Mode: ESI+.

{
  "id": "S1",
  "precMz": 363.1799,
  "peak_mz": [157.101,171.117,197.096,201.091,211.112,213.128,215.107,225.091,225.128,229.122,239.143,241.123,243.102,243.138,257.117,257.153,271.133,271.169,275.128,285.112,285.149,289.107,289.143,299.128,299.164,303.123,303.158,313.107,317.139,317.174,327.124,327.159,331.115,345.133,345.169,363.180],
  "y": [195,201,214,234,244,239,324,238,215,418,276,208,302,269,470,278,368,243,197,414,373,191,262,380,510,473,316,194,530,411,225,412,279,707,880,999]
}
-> C20H27O6+; most likely C20H26O6 as [M+H]+. No structure assigned. Confidence 0.83. RT 883 s.
Assigned peaks: 363.180 precursor; 345.169 C20H25O5+ (loss of H2O); 327.159 C20H23O4+ (loss of 2 H2O); 317.174 C19H25O4+ (loss of CH2O2); 317.139 C18H21O5+ (loss of C2H6O); 303.158 C18H23O4+ (loss of C2H4O2); 303.123 C17H19O5+ (loss of C3H8O); 299.164 C19H23O3+ (loss of CH2O2 + H2O); 299.128 C18H19O4+ (loss of C2H8O2); 289.143 C17H21O4+ (loss of C3H6O2); 289.107 C16H17O5+ (loss of C4H10O); 285.149 C18H21O3+ (loss of C2H6O3); 285.112 C17H17O4+ (loss of C3H10O2); 275.128 C16H19O4+ (loss of C4H8O2); 271.169 C18H23O2+ (loss of C2H4O4); 271.133 C17H19O3+ (loss of C3H8O3); 257.153 C17H21O2+; 257.117 C16H17O3+; 243.138 C16H19O2+; 243.102 C15H15O3+; 241.123 C16H17O2+; 239.143 C17H19O+; 229.122 C15H17O2+; 225.128 C16H17O+; 215.107 C14H15O2+; 213.128 C15H17O+; 211.112 C15H15O+; 201.091 C13H13O2+; 197.096 C14H13O+; 171.117 C13H15+; 157.101 C12H13+

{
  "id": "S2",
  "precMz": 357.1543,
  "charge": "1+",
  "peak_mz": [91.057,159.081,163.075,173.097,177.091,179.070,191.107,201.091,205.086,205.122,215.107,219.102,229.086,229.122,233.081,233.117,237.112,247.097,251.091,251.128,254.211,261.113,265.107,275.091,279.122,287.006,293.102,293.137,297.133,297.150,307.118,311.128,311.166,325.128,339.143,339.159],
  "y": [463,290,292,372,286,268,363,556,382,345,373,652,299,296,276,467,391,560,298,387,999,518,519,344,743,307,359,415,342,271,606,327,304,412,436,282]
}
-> C17H25O8+; most likely C17H24O8 as [M+H]+. No structure assigned. Confidence 0.94. RT 884 s.
Assigned peaks: 325.128 C16H21O7+ (loss of CH4O); 307.118 C16H19O6+ (loss of CH6O2); 297.133 C15H21O6+ (loss of C2H4O2); 293.102 C15H17O6+ (loss of C2H8O2); 279.122 C15H19O5+ (loss of C2H6O3); 275.091 C15H15O5+ (loss of C2H10O3); 265.107 C14H17O5+ (loss of C3H8O3); 261.113 C15H17O4+ (loss of C2H8O4); 251.128 C14H19O4+; 251.091 C13H15O5+; 247.097 C14H15O4+; 237.112 C13H17O4+; 233.117 C14H17O3+; 229.122 C15H17O2+; 229.086 C14H13O3+; 219.102 C13H15O3+; 215.107 C14H15O2+; 205.122 C13H17O2+; 205.086 C12H13O3+; 191.107 C12H15O2+; 179.070 C10H11O3+; 177.091 C11H13O2+; 173.097 C12H13O+; 163.075 C10H11O2+; 159.081 C11H11O+

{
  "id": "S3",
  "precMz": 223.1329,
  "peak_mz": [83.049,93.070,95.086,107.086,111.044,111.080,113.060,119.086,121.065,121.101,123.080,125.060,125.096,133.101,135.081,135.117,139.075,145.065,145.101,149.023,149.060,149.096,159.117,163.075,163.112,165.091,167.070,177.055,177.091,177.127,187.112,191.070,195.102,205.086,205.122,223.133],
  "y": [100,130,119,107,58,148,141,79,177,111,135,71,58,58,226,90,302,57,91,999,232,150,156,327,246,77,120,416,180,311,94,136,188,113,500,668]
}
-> C13H19O3+; most likely C13H18O3 as [M+H]+. No structure assigned. Confidence 0.74. RT 872 s.
Assigned peaks: 223.133 precursor; 205.122 C13H17O2+ (loss of H2O); 195.102 C11H15O3+ (loss of C2H4); 187.112 C13H15O+ (loss of 2 H2O); 177.127 C12H17O+ (loss of CH2O2); 177.091 C11H13O2+ (loss of C2H6O); 167.070 C9H11O3+ (loss of C4H8); 165.091 C10H13O2+ (loss of C3H6O); 163.112 C11H15O+ (loss of C2H4O2); 163.075 C10H11O2+ (loss of C3H8O); 159.117 C12H15+ (loss of CH2O2 + H2O); 149.096 C10H13O+ (loss of C3H6O2); 149.060 C9H9O2+ (loss of C4H10O); 145.101 C11H13+ (loss of C2H6O3); 145.065 C10H9O+ (loss of C3H10O2); 139.075 C8H11O2+ (loss of C5H8O); 135.117 C10H15+ (loss of C3H4O3); 135.081 C9H11O+ (loss of C4H8O2); 133.101 C10H13+ (loss of C3H6O3); 125.096 C8H13O+ (loss of C5H6O2); 125.060 C7H9O2+ (loss of C6H10O); 123.080 C8H11O+; 121.101 C9H13+; 121.065 C8H9O+; 119.086 C9H11+; 113.060 C6H9O2+; 111.080 C7H11O+; 111.044 C6H7O2+; 107.086 C8H11+; 95.086 C7H11+; 93.070 C7H9+; 83.049 C5H7O+

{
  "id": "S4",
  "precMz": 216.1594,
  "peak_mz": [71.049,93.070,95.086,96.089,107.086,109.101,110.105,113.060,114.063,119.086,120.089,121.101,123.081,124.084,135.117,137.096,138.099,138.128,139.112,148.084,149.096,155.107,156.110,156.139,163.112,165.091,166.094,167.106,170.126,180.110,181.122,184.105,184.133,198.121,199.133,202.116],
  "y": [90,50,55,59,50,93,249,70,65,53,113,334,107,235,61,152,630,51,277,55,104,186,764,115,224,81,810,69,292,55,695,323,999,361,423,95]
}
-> Composition C11H22NO3+; not identified further. Much of the strong signal is not assigned to this ion. RT 885 s.

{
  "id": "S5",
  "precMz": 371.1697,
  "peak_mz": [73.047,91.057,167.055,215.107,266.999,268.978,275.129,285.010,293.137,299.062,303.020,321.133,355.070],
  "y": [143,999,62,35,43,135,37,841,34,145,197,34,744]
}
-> Likely siloxane background ion. Confidence 0.95. RT 877 s.

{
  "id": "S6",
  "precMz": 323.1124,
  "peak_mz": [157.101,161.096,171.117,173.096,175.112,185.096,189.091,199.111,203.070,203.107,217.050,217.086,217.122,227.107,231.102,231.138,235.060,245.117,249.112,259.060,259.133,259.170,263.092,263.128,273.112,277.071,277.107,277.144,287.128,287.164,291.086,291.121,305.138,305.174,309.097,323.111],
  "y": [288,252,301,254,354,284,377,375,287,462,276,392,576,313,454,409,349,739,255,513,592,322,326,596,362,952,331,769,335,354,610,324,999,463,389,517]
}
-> Tentative composition C16H19O7+. Confidence 0.83. RT 871 s.
Assigned peaks: 323.111 precursor; 309.097 C15H17O7+ (loss of CH2); 291.086 C15H15O6+ (loss of CH4O); 277.107 C15H17O5+ (loss of CH2O2); 277.071 C14H13O6+ (loss of C2H6O); 263.092 C14H15O5+ (loss of C2H4O2); 259.060 C14H11O5+ (loss of C2H8O2); 249.112 C14H17O4+ (loss of C2H2O3); 245.117 C15H17O3+ (loss of CH2O4); 235.060 C12H11O5+ (loss of C4H8O2); 231.102 C14H15O3+ (loss of C2H4O4); 227.107 C15H15O2+ (loss of CH4O5); 217.122 C14H17O2+; 217.086 C13H13O3+; 217.050 C12H9O4+; 203.107 C13H15O2+; 203.070 C12H11O3+; 199.111 C14H15O+; 189.091 C12H13O2+; 185.096 C13H13O+; 175.112 C12H15O+; 173.096 C12H13O+; 171.117 C13H15+; 161.096 C11H13O+; 157.101 C12H13+

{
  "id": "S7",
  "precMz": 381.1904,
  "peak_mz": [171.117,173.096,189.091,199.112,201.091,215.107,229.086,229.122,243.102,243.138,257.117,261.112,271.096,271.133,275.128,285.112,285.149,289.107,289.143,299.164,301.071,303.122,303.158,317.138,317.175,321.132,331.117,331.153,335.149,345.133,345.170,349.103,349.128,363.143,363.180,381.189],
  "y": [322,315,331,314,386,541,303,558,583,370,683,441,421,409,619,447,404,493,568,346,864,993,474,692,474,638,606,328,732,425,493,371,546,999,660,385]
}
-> C20H29O7+; most likely C20H28O7 as [M+H]+. No structure assigned. Confidence 0.94. RT 886 s.
Assigned peaks: 381.189 precursor; 363.180 C20H27O6+ (loss of H2O); 345.170 C20H25O5+ (loss of 2 H2O); 335.149 C18H23O6+ (loss of C2H6O); 317.175 C19H25O4+ (loss of CH2O2 + H2O); 317.138 C18H21O5+ (loss of C2H8O2); 303.122 C17H19O5+ (loss of C3H10O2); 299.164 C19H23O3+ (loss of CH6O4); 289.143 C17H21O4+ (loss of C3H8O3); 285.149 C18H21O3+ (loss of C2H8O4); 285.112 C17H17O4+ (loss of C3H12O3); 275.128 C16H19O4+; 271.133 C17H19O3+; 261.112 C15H17O4+; 243.138 C16H19O2+; 229.122 C15H17O2+; 215.107 C14H15O2+; 201.091 C13H13O2+; 199.112 C14H15O+; 189.091 C12H13O2+; 173.096 C12H13O+; 171.117 C13H15+

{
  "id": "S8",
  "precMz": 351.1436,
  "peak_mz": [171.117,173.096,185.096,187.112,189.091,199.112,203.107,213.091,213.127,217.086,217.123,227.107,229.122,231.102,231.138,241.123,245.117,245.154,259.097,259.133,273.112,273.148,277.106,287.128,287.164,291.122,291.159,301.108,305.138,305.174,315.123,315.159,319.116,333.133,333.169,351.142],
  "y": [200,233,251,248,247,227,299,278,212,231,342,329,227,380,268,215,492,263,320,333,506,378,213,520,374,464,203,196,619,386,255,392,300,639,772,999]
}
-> Mass differences fit H2O to 333.133, CH2O2 to 305.138, C2H4O2 to 291.122, CH2O2 + H2O to 287.128. By mass alone: 171.117 C13H15+. RT 878 s.

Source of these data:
Listed for the study as a whole: Synechococcus, environmental samples
MS platform: Q Exactive HF
Preparation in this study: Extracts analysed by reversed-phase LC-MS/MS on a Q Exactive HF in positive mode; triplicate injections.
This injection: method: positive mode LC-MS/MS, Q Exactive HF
Dataset: DOM Interlab-LCMS 2021 - Lab24
Repository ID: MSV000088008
